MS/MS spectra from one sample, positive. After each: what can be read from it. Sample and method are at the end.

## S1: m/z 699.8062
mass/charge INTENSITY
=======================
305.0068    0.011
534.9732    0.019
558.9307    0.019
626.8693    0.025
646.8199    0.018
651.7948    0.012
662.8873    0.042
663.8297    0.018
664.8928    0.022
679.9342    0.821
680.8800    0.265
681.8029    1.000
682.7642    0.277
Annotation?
Likely inorganic or metal-containing ion. Confidence 0.65. Eluted at 4.9 min.

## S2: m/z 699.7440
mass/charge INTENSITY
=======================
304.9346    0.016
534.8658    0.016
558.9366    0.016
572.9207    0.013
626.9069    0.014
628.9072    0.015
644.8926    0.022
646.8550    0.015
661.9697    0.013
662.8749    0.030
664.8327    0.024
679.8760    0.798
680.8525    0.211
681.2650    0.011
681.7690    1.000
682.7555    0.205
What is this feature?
Likely inorganic or metal-containing ion. Confidence 0.65. Eluted at 5.0 min.

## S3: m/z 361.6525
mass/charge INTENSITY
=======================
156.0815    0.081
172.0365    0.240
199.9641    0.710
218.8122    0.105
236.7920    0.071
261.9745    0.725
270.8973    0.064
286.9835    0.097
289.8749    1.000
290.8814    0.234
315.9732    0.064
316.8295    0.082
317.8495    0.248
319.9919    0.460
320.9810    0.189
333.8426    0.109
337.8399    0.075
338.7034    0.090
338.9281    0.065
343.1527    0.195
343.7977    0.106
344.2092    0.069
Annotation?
Likely inorganic or metal-containing ion. Confidence 0.65. Eluted at 18.5 min.

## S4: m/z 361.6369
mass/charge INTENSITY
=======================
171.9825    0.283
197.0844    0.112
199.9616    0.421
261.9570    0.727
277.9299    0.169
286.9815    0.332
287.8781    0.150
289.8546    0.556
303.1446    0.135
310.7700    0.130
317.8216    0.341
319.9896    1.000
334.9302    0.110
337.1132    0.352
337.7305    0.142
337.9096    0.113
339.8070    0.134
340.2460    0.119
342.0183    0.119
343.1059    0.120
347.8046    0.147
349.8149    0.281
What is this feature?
Likely inorganic or metal-containing ion. Confidence 0.65. Eluted at 18.7 min.

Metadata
Source: Fungi
Mass spectrometer: amaZon X
Preparation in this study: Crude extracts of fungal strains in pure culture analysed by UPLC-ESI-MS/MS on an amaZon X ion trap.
Material: crude extract of pure fungal culture
Setting: root endosphere isolate
Method: UPLC-ESI-MS/MS, amaZon X
Title: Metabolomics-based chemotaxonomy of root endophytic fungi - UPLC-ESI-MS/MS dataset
Tags: Endophytes, Fungi
Accession: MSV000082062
